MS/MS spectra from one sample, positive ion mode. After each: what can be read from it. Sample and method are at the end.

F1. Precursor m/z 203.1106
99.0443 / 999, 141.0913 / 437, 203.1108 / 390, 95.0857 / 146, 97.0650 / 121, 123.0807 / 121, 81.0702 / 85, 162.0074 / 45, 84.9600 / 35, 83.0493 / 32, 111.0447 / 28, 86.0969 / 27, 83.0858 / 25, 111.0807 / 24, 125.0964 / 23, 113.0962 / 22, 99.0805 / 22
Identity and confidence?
Fragments with one fitting formula: 141.0913 C8H13O2+, 99.0443 C5H7O2+, 97.0650 C6H9O+, 95.0857 C7H11+, 81.0702 C6H9+. No formula scored well. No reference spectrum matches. Eluted at 1.2 min.

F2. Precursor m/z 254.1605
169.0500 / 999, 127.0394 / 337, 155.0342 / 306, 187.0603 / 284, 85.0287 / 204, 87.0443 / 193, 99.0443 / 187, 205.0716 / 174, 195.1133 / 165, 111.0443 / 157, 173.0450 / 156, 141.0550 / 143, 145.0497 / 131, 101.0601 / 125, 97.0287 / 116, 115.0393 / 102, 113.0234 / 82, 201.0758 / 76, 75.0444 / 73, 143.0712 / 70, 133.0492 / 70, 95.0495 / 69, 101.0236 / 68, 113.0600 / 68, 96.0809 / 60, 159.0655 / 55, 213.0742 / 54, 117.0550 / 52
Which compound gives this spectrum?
Fragments with one fitting formula: 75.0444 C3H7O2+. No formula scored well. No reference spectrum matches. Eluted at 1.1 min.

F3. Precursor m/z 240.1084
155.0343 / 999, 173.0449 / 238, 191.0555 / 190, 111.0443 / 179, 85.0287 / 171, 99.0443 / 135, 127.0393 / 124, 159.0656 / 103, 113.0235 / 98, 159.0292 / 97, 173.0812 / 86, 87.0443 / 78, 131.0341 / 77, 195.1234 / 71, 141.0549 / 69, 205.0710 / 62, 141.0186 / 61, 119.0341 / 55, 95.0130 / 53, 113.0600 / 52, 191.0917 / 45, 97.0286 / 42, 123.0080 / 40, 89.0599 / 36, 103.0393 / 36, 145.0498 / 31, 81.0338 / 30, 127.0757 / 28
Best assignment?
Fragments with one fitting formula: 87.0443 C4H7O2+. No formula scored well. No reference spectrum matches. Eluted at 1.1 min.

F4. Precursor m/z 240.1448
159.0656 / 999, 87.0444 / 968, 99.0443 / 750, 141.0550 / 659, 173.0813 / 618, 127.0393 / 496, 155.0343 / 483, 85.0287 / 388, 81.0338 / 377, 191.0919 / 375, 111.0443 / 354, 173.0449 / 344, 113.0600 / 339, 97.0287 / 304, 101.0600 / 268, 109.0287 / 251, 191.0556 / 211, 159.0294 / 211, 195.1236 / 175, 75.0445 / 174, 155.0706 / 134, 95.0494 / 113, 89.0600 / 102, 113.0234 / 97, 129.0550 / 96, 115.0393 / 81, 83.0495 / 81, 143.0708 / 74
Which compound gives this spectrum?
Fragments with one fitting formula: 89.0600 C4H9O2+, 75.0445 C3H7O2+. No formula scored well. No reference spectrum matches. Eluted at 1.2 min.

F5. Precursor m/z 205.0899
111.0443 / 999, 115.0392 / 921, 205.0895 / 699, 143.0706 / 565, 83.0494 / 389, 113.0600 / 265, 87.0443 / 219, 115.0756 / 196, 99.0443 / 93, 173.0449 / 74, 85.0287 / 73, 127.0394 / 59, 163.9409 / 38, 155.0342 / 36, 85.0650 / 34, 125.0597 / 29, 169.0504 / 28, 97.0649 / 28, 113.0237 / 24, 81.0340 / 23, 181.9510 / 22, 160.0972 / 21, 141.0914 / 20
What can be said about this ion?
Fragments with one fitting formula: 143.0706 C7H11O3+, 115.0756 C6H11O2+, 115.0392 C5H7O3+, 113.0600 C6H9O2+, 99.0443 C5H7O2+, 87.0443 C4H7O2+, 85.0287 C4H5O2+, 83.0494 C5H7O+. No formula scored well. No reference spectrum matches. Eluted at 1.1 min.

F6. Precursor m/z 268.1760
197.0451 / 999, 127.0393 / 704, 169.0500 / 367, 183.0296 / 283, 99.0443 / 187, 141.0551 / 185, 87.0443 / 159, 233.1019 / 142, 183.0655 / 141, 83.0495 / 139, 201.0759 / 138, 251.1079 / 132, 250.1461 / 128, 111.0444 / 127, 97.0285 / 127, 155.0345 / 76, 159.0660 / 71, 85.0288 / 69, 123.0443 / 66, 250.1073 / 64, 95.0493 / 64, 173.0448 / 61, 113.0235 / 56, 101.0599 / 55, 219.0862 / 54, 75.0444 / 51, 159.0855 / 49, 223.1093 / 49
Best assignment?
Fragments with one fitting formula: 75.0444 C3H7O2+. No formula scored well. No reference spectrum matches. Eluted at 1.2 min.

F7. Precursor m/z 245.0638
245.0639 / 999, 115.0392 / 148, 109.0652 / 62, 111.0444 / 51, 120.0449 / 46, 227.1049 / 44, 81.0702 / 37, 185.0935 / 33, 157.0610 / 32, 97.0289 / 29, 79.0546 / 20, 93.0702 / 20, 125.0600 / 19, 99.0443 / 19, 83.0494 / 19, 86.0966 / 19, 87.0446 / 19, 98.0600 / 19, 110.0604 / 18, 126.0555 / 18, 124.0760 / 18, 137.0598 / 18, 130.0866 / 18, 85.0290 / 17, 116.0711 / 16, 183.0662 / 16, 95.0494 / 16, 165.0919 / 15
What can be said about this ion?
Fragments with one fitting formula: 126.0555 C6H8NO2+, 124.0760 C7H10NO+, 115.0392 C5H7O3+, 110.0604 C6H8NO+, 99.0443 C5H7O2+, 95.0494 C6H7O+, 93.0702 C7H9+, 87.0446 C4H7O2+, 85.0290 C4H5O2+, 83.0494 C5H7O+, 81.0702 C6H9+, 79.0546 C6H7+. No formula scored well. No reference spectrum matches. Eluted at 1.1 min.

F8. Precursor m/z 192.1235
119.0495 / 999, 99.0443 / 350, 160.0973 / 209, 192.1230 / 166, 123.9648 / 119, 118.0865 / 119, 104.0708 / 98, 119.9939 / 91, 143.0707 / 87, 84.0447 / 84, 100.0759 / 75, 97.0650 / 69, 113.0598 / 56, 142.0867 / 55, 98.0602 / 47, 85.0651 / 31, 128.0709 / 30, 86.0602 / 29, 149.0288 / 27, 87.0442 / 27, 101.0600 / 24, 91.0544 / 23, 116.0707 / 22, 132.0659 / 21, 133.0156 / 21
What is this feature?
Fragments with one fitting formula: 160.0973 C7H14NO3+, 118.0865 C5H12NO2+, 104.0708 C4H10NO2+, 100.0759 C5H10NO+. No formula scored well. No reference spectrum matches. Eluted at 1.1 min.

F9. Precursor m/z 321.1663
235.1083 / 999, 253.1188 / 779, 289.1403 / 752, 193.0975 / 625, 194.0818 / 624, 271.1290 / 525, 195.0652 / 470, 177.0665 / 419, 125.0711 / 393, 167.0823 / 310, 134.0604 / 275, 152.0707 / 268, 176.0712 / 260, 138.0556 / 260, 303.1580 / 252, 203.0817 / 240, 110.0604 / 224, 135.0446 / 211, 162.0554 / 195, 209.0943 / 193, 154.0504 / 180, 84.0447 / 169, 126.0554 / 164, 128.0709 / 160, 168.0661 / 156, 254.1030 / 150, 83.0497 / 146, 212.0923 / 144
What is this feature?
Fragments with one fitting formula: 128.0709 C6H10NO2+, 126.0554 C6H8NO2+, 110.0604 C6H8NO+, 84.0447 C4H6NO+, 83.0497 C5H7O+. Possible markers: 84.0447 (glutamate or glutamine fragment). No formula scored well. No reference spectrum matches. Eluted at 1.2 min.

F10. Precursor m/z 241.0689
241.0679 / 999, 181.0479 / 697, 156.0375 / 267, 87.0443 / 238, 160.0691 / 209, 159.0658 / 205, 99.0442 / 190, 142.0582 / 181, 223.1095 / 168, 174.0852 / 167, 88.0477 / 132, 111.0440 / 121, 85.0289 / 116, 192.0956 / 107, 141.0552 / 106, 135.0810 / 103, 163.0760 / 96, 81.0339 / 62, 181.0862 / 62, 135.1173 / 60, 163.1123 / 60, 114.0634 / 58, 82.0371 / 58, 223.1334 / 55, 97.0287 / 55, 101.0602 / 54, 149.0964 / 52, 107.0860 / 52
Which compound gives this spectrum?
Fragments with one fitting formula: 141.0552 C7H9O3+, 101.0602 C5H9O2+, 99.0442 C5H7O2+, 97.0287 C5H5O2+, 87.0443 C4H7O2+, 85.0289 C4H5O2+, 81.0339 C5H5O+. No formula scored well. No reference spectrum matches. Eluted at 1.2 min.

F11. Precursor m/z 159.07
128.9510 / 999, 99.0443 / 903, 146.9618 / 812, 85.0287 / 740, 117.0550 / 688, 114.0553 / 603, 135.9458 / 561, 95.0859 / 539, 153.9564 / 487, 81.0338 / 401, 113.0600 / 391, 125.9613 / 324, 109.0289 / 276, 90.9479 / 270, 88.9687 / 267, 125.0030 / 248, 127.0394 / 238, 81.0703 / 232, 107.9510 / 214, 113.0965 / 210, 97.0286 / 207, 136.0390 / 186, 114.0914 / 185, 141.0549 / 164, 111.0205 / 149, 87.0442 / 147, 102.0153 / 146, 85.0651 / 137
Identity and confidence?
Likely inorganic or metal-containing ion. This scan alone may not settle the call. Estimated probability 0.78. Eluted at 1.2 min.

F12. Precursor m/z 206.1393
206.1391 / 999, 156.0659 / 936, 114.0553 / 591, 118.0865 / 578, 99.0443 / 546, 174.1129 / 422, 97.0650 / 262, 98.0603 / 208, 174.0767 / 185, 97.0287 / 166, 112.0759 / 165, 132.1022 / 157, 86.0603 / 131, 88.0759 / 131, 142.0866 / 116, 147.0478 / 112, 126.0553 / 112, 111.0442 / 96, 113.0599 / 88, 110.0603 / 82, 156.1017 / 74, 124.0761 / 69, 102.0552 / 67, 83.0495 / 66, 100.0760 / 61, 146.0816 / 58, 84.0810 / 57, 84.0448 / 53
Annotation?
Fragments with one fitting formula: 174.1129 C8H16NO3+, 146.0816 C6H12NO3+, 132.1022 C6H14NO2+, 118.0865 C5H12NO2+, 102.0552 C4H8NO2+, 100.0760 C5H10NO+, 88.0759 C4H10NO+, 86.0603 C4H8NO+, 84.0810 C5H10N+. No formula scored well. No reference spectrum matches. Eluted at 1.1 min.

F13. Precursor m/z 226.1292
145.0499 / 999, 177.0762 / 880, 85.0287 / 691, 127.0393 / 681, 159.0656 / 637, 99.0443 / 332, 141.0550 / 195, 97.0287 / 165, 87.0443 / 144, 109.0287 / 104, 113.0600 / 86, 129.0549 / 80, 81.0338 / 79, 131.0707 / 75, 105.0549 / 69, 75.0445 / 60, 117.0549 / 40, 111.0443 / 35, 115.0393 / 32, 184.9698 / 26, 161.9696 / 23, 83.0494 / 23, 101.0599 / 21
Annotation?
Fragments with one fitting formula: 105.0549 C4H9O3+, 75.0445 C3H7O2+. No formula scored well. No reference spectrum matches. Eluted at 1.1 min.

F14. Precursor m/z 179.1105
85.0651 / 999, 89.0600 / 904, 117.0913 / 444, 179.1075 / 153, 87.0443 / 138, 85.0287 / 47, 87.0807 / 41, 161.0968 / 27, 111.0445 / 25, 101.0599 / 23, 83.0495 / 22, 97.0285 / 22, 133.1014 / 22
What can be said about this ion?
Fragments with one fitting formula: 117.0913 C6H13O2+, 89.0600 C4H9O2+. Possible markers: 89.0600 (polyethylene glycol unit). No formula scored well. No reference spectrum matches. Eluted at 1.1 min.

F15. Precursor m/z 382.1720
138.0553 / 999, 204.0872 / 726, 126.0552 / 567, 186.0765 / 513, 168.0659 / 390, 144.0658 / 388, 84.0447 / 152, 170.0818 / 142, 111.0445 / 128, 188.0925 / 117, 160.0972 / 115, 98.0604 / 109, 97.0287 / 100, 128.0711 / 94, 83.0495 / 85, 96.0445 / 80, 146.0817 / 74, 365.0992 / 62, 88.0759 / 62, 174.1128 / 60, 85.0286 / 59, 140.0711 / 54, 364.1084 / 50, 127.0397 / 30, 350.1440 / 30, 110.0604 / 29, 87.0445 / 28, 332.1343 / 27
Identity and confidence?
Fragments with one fitting formula: 170.0818 C8H12NO3+, 168.0659 C8H10NO3+, 160.0972 C7H14NO3+, 146.0817 C6H12NO3+, 144.0658 C6H10NO3+, 140.0711 C7H10NO2+, 138.0553 C7H8NO2+, 128.0711 C6H10NO2+, 126.0552 C6H8NO2+, 111.0445 C6H7O2+, 98.0604 C5H8NO+, 97.0287 C5H5O2+, 96.0445 C5H6NO+, 88.0759 C4H10NO+, 85.0286 C4H5O2+, 84.0447 C4H6NO+, 83.0495 C5H7O+. Possible markers: 84.0447 (glutamate or glutamine fragment). No formula scored well. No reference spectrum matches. Eluted at 1.2 min.

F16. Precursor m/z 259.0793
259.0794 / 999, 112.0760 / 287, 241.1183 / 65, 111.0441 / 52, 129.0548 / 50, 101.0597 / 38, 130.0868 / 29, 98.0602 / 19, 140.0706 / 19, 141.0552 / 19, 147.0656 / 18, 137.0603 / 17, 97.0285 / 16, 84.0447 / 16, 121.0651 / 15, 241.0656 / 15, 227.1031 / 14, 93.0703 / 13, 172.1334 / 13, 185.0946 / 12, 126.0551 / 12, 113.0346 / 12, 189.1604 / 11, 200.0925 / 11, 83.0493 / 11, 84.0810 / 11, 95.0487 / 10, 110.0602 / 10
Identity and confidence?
Fragments with one fitting formula: 121.0651 C8H9O+, 112.0760 C6H10NO+, 98.0602 C5H8NO+, 84.0447 C4H6NO+. No formula scored well. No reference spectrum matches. Eluted at 1.2 min.

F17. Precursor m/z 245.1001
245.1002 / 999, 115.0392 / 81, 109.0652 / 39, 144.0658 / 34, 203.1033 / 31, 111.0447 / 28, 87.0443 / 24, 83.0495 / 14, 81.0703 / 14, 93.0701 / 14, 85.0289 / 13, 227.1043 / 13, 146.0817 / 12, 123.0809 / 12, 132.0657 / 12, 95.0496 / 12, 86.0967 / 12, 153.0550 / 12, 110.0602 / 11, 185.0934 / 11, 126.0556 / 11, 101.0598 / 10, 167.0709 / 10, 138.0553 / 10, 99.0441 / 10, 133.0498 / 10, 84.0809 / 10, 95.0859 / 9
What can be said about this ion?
Fragments with one fitting formula: 138.0553 C7H8NO2+, 126.0556 C6H8NO2+, 110.0602 C6H8NO+, 109.0652 C7H9O+, 101.0598 C5H9O2+, 95.0859 C7H11+, 95.0496 C6H7O+, 93.0701 C7H9+, 87.0443 C4H7O2+, 86.0967 C5H12N+, 84.0809 C5H10N+, 83.0495 C5H7O+, 81.0703 C6H9+. No formula scored well. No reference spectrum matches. Eluted at 1.2 min.

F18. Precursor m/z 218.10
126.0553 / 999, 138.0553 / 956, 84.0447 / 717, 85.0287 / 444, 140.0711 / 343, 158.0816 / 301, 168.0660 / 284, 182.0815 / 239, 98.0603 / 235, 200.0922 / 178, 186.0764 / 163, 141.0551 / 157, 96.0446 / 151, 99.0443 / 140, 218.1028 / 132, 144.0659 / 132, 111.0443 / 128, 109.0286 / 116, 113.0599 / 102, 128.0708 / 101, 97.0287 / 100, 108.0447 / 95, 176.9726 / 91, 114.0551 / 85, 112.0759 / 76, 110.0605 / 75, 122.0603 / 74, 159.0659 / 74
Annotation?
Fragments with one fitting formula: 144.0659 C6H10NO3+. No formula scored well. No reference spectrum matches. Eluted at 1.1 min.

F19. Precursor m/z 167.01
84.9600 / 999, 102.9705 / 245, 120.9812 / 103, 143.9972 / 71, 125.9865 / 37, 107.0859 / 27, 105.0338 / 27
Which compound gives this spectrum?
Probably not a sample metabolite as such: calcium adduct ion, CaC3H8N2O2Na+. Estimated probability 0.86. Eluted at 1.2 min.

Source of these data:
Source given for the study: environmental samples
Mass spectrometer: Q Exactive
Material: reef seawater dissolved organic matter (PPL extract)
Extract: solid-phase extraction (PPL)
Setting: coral reef, Moorea
Project: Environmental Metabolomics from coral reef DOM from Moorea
